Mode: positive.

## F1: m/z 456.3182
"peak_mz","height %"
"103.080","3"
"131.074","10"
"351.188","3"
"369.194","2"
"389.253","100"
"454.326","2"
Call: Likely formula C21H42O9 ([M+NH4]+, ion C21H46NO9+). A better scan would help confirm this. (p = 0.73). Eluted at 291 s.

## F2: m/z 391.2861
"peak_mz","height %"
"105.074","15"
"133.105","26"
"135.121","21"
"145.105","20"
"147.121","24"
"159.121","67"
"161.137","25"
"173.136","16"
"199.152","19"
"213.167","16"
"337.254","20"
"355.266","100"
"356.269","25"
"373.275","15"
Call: Ion formula C24H39O4+; adduct and structure open. A better scan would help confirm this. Some main peaks are unassigned, so the spectrum may be mixed. Eluted at 306 s.

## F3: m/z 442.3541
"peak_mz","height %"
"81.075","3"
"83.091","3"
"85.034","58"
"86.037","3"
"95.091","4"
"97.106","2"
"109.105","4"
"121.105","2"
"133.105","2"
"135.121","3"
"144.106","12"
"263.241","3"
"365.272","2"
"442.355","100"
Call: Ion formula probably C25H48NO5+. Eluted at 337 s.

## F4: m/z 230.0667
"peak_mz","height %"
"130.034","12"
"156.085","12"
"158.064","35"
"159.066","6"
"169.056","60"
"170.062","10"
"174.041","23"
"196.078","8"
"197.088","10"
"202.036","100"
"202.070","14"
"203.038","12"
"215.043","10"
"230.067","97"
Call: Ion formula probably C13H12NOS+. A better scan would help confirm this. Eluted at 332 s.

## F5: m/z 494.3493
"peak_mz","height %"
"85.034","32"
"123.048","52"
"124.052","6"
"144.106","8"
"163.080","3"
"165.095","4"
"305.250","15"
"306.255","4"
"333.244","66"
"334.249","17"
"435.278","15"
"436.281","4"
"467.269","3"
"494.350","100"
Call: Ion formula probably C28H48NO6+. A better scan would help confirm this. Eluted at 335 s.

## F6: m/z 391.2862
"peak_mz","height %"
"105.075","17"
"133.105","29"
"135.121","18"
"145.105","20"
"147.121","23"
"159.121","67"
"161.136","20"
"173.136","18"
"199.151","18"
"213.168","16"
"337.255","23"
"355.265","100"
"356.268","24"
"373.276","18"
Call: Ion formula C24H39O4+; adduct and structure open. A better scan would help confirm this. Some main peaks are unassigned, so the spectrum may be mixed. Eluted at 307 s.

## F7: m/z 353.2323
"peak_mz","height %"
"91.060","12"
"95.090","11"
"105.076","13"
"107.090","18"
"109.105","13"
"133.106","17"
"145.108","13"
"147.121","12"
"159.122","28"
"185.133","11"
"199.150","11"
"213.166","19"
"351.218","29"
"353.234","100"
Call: Ion formula probably C20H33O5+. Eluted at 296 s.

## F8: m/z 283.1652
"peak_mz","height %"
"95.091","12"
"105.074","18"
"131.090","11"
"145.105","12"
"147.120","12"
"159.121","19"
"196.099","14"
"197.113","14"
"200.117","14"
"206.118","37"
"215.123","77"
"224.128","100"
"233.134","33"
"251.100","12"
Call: Ion formula probably C14H23N2O4+. Another ion of the same compound would help confirm this. Some main peaks are unassigned, so the spectrum may be mixed. Eluted at 312 s.

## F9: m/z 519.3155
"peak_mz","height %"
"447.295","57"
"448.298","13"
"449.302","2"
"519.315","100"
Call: Likely formula C24H48O10 ([M+Na]+, ion C24H48NaO10+). A better scan would help confirm this. (p = 0.75). Eluted at 306 s.
Possible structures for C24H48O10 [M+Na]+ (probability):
- CC(O)COC(C)COC(C)COC(C)COC(C)COC(C)COC(C)COCCC(=O)O (0.16)
- CC(O)COC(C)COC(C)COC(C)COC(C)COC(C)COC(C)COC(C)C(=O)O (in silico) (0.03)
- other (0.81)

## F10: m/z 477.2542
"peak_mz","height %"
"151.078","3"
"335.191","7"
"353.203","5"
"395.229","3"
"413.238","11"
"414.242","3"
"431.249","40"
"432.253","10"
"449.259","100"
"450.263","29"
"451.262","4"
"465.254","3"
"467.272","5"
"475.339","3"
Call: Losses from the precursor: CO to 449.259, CH2O2 to 431.249, CH2O2 + H2O to 413.238. Ranked ion formulas (unconfirmed): C23H41O8S+ (71% of fragment height). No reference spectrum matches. Eluted at 329 s.

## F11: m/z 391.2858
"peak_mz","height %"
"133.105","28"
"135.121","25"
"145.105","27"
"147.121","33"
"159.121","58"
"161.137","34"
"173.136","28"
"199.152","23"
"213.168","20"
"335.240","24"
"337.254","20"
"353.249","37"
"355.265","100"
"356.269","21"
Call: Ion formula C24H39O4+; adduct and structure open. A better scan would help confirm this. Some main peaks are unassigned, so the spectrum may be mixed. Eluted at 304 s.

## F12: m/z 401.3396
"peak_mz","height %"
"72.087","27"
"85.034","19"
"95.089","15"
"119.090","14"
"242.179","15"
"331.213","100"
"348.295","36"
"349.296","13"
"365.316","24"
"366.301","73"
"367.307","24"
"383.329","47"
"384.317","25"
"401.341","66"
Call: Likely formula C22H44N2O4 ([M+H]+, ion C22H45N2O4+). Eluted at 284 s.

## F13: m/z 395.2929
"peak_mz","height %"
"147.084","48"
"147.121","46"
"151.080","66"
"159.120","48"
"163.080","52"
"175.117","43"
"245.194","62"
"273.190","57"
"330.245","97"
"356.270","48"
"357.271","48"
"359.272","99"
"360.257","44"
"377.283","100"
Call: Ion formula probably C22H39N2O4+. A better scan would help confirm this. Some main peaks are unassigned, so the spectrum may be mixed. Eluted at 300 s.

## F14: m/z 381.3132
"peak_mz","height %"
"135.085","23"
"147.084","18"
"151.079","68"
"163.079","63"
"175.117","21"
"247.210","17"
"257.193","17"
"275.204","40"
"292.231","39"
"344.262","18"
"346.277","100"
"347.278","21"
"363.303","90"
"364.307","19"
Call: Ion formula probably C22H41N2O3+. A better scan would help confirm this. Some main peaks are unassigned, so the spectrum may be mixed. Eluted at 314 s.

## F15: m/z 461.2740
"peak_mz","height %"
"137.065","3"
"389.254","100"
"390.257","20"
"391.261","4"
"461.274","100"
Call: Likely formula C21H42O9 ([M+Na]+, ion C21H42NaO9+). (p = 0.78). Eluted at 286 s.
Possible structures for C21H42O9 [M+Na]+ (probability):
- CC(O)COC(C)COC(C)COC(C)COC(C)COC(C)COCCC(=O)O (0.24)
- CC(O)COC(C)COC(C)COC(C)COC(C)COC(C)COC(C)C(=O)O (in silico) (0.11)
- other (0.65)

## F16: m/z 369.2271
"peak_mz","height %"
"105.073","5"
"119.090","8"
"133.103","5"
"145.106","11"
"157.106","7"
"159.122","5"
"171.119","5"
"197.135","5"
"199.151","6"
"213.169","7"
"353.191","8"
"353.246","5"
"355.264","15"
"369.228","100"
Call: Ion formula C18H34NaO6+; adduct and structure open. Another ion of the same compound would help confirm this. Eluted at 286 s.

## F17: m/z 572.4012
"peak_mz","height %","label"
"103.081","5",""
"131.074","44",""
"132.078","4",""
"142.942","4",""
"175.136","2",""
"189.116","4",""
"447.296","2",""
"453.295","2",""
"471.281","4",""
"472.282","2",""
"505.336","100","C26H49O9+ loss of CH9NO2"
"506.342","3",""
"553.253","3",""
"569.241","3",""
Call: Ion formula probably C27H58NO11+. Likely class: Organooxygen compounds. A better scan would help confirm this. (p = 0.89). Eluted at 324 s.

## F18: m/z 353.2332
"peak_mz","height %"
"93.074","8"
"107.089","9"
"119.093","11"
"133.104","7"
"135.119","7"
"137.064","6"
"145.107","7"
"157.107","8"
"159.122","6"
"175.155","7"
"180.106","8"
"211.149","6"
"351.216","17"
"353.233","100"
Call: Ion formula probably C20H33O5+. Eluted at 283 s.

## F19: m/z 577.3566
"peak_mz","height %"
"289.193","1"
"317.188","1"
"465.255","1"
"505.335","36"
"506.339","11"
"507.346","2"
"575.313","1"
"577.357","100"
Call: Ion formula probably C40H46N2Na+. Another ion of the same compound would help confirm this. Eluted at 320 s.

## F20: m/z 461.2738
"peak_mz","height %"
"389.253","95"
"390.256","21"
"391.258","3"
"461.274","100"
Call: Likely formula C21H42O9 ([M+Na]+, ion C21H42NaO9+). (p = 0.78). Eluted at 288 s.
Possible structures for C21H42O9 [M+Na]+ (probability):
- CC(O)COC(C)COC(C)COC(C)COC(C)COC(C)COCCC(=O)O (0.24)
- CC(O)COC(C)COC(C)COC(C)COC(C)COC(C)COC(C)C(=O)O (in silico) (0.11)
- other (0.65)

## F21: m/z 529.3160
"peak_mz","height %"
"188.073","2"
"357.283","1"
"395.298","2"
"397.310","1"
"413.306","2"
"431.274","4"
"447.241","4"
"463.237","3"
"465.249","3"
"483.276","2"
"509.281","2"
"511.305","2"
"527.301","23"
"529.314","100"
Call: Ion formula probably C29H46NaO7+. A better scan would help confirm this. Eluted at 326 s.

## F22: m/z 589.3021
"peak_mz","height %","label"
"299.141","19","C17H19N2O3+"
"333.185","6",""
"346.193","10","C22H24N3O+"
"348.209","21","C22H26N3O+"
"392.199","14",""
"405.206","7",""
"406.213","22","C24H28N3O3+ loss of C9H13NO3"
"421.237","21",""
"447.216","8","C28H31O5+ loss of C5H10N4O"
"464.219","100","C26H30N3O5+ loss of C7H11NO"
"465.225","92",""
"466.234","85","C26H32N3O5+ loss of C7H9NO"
"467.237","17",""
"589.303","30","precursor"
Call: Likely formula C33H40N4O6 ([M+H]+, ion C33H41N4O6+). Likely class: Tetrapyrroles and derivatives. (p = 0.87). Eluted at 292 s.
Possible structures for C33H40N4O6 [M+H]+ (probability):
- CC=C1C(=CC2=NC(=Cc3[nH]c(CC4NC(=O)C(CC)=C4C)c(C)c3CCC(=O)O)C(CCC(=O)O)=C2C)NC(=O)C1C (in silico) (0.13)
- other (0.87)

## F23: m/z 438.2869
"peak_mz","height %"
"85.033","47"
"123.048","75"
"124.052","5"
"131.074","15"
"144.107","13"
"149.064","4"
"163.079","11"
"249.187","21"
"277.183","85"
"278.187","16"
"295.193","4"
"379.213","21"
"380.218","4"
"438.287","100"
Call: Ion formula probably C24H40NO6+. A better scan would help confirm this. Eluted at 288 s.

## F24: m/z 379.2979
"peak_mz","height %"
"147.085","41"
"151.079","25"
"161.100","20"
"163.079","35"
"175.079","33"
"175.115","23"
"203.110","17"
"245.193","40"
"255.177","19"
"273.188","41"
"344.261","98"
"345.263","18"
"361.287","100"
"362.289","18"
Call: Ion formula probably C22H39N2O3+. A better scan would help confirm this. Eluted at 301 s.

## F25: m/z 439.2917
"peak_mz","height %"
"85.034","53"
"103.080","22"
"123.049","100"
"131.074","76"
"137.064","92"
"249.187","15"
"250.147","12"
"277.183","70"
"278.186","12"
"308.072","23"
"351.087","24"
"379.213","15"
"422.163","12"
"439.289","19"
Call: Ion formula probably C21H43O9+. Another ion of the same compound would help confirm this. Some main peaks are unassigned, so the spectrum may be mixed. Eluted at 291 s.

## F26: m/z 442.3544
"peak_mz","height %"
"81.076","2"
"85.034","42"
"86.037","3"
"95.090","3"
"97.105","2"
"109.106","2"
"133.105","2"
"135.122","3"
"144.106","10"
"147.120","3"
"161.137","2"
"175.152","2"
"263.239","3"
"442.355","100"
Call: Ion formula probably C25H48NO5+. Eluted at 335 s.

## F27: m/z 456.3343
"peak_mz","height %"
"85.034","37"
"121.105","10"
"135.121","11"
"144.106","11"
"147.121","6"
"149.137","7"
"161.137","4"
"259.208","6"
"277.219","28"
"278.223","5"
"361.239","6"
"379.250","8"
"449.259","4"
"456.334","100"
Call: Ion formula probably C25H46NO6+. Eluted at 328 s.

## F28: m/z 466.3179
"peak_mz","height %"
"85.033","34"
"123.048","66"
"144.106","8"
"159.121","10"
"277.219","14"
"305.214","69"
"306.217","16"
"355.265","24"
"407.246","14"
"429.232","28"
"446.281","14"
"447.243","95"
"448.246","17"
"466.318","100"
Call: Ion formula C26H44NO6+; adduct and structure open. Eluted at 309 s.

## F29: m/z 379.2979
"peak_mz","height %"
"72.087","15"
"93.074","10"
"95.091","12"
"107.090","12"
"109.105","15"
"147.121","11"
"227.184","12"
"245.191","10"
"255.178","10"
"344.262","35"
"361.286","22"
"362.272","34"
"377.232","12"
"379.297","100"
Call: Ion formula probably C22H39N2O3+. Eluted at 298 s.

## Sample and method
Source: Mus musculus
Instrument: impact
Material: feces
Latitude and longitude as deposited: 32.84 N, 117.26 W
Extract: 50% methanol
Infection phase: post
Method: LC-MS C18 positive ESI, maXis Impact
Time: day 3 post-infection
Health: healthy
Treatment: uninfected control
